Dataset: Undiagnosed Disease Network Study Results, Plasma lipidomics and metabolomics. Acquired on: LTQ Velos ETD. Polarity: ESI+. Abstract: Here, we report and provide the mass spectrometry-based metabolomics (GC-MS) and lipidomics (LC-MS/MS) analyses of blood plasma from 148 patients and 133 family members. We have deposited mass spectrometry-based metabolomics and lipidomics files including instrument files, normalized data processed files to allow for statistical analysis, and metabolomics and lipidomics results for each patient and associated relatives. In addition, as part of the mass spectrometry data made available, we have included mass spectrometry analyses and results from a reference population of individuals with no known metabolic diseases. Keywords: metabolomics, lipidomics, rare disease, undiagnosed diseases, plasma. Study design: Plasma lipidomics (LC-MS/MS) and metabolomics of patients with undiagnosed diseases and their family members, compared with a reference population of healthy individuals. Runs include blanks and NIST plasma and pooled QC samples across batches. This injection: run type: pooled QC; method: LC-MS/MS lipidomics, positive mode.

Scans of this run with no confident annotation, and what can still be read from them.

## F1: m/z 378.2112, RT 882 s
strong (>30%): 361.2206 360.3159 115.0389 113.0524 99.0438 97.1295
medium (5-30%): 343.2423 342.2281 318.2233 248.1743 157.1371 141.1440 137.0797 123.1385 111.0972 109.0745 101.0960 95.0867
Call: Low-mass fragments fit 115.0389 C5H7O3+, 101.0960 C6H13O+, 99.0438 C5H7O2+. No confident formula. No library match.

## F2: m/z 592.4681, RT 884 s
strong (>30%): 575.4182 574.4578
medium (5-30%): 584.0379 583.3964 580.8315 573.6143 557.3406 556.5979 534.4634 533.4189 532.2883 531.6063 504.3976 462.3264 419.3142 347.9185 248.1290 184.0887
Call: The ion is C32H67NO6P+. A better scan would help confirm this.

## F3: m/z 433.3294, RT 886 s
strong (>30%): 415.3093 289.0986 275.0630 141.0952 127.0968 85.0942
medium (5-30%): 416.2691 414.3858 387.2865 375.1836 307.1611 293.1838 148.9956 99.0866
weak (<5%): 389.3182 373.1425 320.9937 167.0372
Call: Ion formula probably C27H45O4+. A better scan would help confirm this. Much of the strong signal is not assigned to this ion.

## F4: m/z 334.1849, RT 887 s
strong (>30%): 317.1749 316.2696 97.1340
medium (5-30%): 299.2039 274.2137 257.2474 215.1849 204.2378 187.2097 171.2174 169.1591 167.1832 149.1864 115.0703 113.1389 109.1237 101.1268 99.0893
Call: No confident formula. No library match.

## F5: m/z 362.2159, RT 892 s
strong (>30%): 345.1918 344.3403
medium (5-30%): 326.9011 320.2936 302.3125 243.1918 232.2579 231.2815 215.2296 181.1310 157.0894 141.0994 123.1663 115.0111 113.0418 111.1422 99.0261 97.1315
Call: The ion is C17H32NO7+. A better scan would help confirm this.

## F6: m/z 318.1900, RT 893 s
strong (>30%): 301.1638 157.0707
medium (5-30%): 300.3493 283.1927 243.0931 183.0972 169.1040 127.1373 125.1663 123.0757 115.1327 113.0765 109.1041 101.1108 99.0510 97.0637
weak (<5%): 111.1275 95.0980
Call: Ion C15H28NO6+, likely [M+NH4]+ of C15H24O6; structure open. A better scan would help confirm this.
Assigned peaks: 97.0637 C6H9O+; 301.1638 C15H25O6+ loss of NH3

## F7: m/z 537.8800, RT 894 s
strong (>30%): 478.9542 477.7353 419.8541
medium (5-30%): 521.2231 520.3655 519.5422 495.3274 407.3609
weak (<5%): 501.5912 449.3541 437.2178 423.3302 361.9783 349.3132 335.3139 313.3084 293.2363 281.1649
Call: Likely inorganic or metal-containing ion. A better scan would help confirm this.

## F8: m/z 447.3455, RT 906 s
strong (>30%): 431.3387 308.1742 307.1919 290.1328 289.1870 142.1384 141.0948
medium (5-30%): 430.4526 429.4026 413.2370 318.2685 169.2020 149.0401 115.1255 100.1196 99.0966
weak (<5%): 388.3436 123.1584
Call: Ion formula probably C28H47O4+. Much of the strong signal is not assigned to this ion.

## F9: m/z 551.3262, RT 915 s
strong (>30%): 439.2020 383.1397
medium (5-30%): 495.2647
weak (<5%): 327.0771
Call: [M+H]+ of C34H47O4P; best candidate, uncertain: bis(2,4-ditert-butylphenyl) phenyl phosphate, CC(C)(C)c1ccc(OP(=O)(Oc2ccccc2)Oc2ccc(C(C)(C)C)cc2C(C)(C)C)c(C(C)(C)C)c1. Likely class: Organic phosphoric acids and derivatives.
Candidates for C34H47O4P [M+H]+, with the chance of each: bis(2,4-ditert-butylphenyl) phenyl phosphate, CC(C)(C)c1ccc(OP(=O)(Oc2ccccc2)Oc2ccc(C(C)(C)C)cc2C(C)(C)C)c(C(C)(C)C)c1 0.55; not listed 0.45
Assigned peaks: 327.0771 C18H16O4P+; 383.1397 C22H24O4P+ loss of C12H24; 439.2020 C26H32O4P+ loss of C8H16; 495.2647 C30H40O4P+ loss of C4H8

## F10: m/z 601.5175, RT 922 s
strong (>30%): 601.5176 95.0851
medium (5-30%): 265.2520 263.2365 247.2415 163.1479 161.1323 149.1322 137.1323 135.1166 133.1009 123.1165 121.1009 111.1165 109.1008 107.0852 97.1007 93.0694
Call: Ion C39H69O4+, likely [M+H-H2O]+ of C39H70O5; structure open.
Assigned peaks: 93.0694 C7H9+; 95.0851 C7H11+; 97.1007 C7H13+; 107.0852 C8H11+; 109.1008 C8H13+; 111.1165 C8H15+; 121.1009 C9H13+; 123.1165 C9H15+; 133.1009 C10H13+; 135.1166 C10H15+; 137.1323 C10H17+; 149.1322 C11H17+; 161.1323 C12H17+; 163.1479 C12H19+; 247.2415 C18H31+; 263.2365 C18H31O+; 265.2520 C18H33O+; 601.5176 C39H69O4+ precursor

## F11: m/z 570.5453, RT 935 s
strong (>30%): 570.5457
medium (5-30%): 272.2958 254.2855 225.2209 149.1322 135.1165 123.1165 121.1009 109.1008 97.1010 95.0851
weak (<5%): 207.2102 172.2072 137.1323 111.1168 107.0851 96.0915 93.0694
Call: Low-mass fragments fit 149.1322 C11H17+, 137.1323 C10H17+, 135.1165 C10H15+, 123.1165 C9H15+, 121.1009 C9H13+, 111.1168 C8H15+, 109.1008 C8H13+, 107.0851 C8H11+, 97.1010 C7H13+, 95.0851 C7H11+, 93.0694 C7H9+. No confident formula. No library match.

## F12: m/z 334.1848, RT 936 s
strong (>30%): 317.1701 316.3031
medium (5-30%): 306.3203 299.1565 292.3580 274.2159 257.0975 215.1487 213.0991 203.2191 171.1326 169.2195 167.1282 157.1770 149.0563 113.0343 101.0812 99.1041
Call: Ion formula probably C15H28NO7+. A better scan would help confirm this.

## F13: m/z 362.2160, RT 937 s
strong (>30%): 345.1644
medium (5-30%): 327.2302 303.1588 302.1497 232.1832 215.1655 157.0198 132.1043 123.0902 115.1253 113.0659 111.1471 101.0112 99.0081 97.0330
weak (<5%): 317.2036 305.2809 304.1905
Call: The ion is C17H32NO7+. A better scan would help confirm this.

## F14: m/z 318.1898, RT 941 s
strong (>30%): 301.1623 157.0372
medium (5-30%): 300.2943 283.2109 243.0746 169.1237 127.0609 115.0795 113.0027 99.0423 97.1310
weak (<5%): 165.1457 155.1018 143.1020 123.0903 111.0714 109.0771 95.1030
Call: The ion is C15H28NO6+. A better scan would help confirm this.

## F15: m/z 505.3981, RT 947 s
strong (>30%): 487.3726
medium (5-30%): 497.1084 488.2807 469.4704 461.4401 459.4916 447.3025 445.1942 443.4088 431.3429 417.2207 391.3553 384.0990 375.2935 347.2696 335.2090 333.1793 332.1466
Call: Ion formula probably C30H53N2O4+. A better scan would help confirm this.

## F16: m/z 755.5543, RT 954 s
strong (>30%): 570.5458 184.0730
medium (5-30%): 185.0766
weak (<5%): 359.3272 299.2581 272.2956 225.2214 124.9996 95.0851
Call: Ranked ion formulas (unconfirmed): C45H75N2O7+ (88% of fragment height). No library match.

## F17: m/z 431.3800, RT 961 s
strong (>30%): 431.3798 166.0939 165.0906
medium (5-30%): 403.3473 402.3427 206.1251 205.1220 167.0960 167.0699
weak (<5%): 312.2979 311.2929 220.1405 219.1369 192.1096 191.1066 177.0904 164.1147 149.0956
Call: Low-mass fragments fit 149.0956 C10H13O+. No confident formula. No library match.

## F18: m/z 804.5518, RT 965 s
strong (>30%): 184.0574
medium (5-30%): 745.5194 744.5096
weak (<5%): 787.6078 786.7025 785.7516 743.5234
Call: Ion formula probably C46H79NO8P+. A better scan would help confirm this.

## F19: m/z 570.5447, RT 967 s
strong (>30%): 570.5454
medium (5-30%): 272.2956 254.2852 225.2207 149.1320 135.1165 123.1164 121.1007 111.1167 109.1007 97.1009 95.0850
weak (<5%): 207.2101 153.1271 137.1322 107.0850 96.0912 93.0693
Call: Low-mass fragments fit 153.1271 C10H17O+, 149.1320 C11H17+, 137.1322 C10H17+, 135.1165 C10H15+, 123.1164 C9H15+, 121.1007 C9H13+, 111.1167 C8H15+, 109.1007 C8H13+, 107.0850 C8H11+, 97.1009 C7H13+, 95.0850 C7H11+, 93.0693 C7H9+. No confident formula. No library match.

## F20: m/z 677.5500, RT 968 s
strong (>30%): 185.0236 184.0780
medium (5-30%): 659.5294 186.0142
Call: Likely inorganic or metal-containing ion. A better scan would help confirm this.

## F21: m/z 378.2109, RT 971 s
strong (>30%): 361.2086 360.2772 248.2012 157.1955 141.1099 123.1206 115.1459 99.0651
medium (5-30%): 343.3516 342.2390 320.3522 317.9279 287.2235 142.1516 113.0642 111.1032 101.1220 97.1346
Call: No confident formula. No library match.

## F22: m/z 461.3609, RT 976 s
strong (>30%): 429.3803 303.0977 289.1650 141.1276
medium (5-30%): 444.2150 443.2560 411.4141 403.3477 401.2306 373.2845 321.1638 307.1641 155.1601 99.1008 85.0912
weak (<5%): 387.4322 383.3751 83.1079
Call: Ion formula probably C29H49O4+. Much of the strong signal is not assigned to this ion.

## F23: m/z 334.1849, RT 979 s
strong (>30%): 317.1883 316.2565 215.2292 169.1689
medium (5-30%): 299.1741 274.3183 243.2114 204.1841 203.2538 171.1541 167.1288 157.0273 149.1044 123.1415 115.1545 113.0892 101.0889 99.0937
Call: Low-mass fragments fit 169.1689 C10H21N2+, 167.1288 C8H15N4+. No confident formula. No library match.

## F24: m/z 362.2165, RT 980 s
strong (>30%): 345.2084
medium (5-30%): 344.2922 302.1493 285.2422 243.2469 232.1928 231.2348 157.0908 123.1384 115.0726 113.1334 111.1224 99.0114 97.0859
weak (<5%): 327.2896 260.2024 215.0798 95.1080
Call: The ion is C17H32NO7+. A better scan would help confirm this.

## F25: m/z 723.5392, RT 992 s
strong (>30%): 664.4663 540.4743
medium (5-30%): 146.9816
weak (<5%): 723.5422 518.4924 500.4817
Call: Tentatively the lipid SM 34:2;O2 (C39H77N2O6P, [M+Na]+).
Assigned peaks: 146.9816 C2H5NaO4P+; 664.4663 C36H68NNaO6P+ loss of C3H9N; 723.5422 C39H77N2NaO6P+ precursor
